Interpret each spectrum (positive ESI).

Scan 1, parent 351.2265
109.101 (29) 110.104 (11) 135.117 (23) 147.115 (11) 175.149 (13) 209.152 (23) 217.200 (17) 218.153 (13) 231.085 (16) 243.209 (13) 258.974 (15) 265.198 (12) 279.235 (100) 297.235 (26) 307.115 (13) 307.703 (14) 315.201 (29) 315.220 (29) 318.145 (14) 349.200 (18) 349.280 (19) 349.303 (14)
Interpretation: Fragments with one fitting formula: 109.101 C8H13+. No formula scored well. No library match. RT 5.8 min.

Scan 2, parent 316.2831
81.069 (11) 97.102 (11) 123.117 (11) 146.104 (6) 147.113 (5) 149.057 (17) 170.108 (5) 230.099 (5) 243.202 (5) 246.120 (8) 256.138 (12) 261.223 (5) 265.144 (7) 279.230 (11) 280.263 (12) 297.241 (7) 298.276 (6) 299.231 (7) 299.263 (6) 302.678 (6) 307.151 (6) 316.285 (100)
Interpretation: Tentative composition C18H38NO3+. RT 5.9 min.

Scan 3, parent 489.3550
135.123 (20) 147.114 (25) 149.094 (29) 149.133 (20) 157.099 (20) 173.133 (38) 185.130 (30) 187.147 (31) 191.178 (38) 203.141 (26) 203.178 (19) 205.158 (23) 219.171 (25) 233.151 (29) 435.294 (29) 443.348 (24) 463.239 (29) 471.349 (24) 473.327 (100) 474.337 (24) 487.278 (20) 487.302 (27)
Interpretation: Composition C30H49O5+; not identified further. Much of the strong signal is not assigned to this ion. RT 5.2 min.

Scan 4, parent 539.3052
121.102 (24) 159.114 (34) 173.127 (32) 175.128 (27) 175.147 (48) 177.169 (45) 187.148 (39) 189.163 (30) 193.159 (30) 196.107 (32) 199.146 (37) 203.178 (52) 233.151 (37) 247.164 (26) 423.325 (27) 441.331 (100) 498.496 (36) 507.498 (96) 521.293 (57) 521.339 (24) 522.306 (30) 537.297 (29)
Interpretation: Neutral losses: H2O to 521.293. No formula scored well. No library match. RT 5.4 min.

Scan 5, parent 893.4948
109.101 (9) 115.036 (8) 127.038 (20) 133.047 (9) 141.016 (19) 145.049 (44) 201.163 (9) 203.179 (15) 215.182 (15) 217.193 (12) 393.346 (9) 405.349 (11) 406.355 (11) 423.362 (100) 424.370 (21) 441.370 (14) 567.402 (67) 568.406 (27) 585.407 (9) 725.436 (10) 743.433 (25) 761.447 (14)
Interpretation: Fragments with one fitting formula: 109.101 C8H13+. No formula scored well. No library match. RT 6.3 min.

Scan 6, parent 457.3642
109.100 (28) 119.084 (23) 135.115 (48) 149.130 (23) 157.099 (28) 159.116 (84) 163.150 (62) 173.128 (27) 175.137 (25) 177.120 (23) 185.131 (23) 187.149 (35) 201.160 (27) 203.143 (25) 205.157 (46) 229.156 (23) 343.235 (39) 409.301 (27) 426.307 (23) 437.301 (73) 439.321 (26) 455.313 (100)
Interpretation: Fragments with one fitting formula: 159.116 C12H15+, 119.084 C9H11+, 109.100 C8H13+. No formula scored well. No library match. RT 5.2 min.

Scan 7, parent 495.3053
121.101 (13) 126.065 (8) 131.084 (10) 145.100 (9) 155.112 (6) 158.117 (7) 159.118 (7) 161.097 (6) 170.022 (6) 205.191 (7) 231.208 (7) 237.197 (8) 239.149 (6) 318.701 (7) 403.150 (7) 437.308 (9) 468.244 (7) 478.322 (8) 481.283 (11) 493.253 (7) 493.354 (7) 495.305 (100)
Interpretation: Tentative composition C29H44NaO5+. This ion alone may not settle the call. RT 5.7 min.

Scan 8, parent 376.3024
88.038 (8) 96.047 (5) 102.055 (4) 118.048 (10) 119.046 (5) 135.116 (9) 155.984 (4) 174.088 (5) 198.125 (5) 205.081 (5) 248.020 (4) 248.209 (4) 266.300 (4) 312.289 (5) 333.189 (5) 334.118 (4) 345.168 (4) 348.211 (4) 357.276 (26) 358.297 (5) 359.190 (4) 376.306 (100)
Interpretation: Fragments with one fitting formula: 135.116 C10H15+, 88.038 C3H6NO2+. No formula scored well. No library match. RT 6.5 min.

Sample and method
Organism: Mus musculus
Mass spectrometer: maXis
Treatment: control with PIC
Material: feces
Data set: CalTech murine model autism study
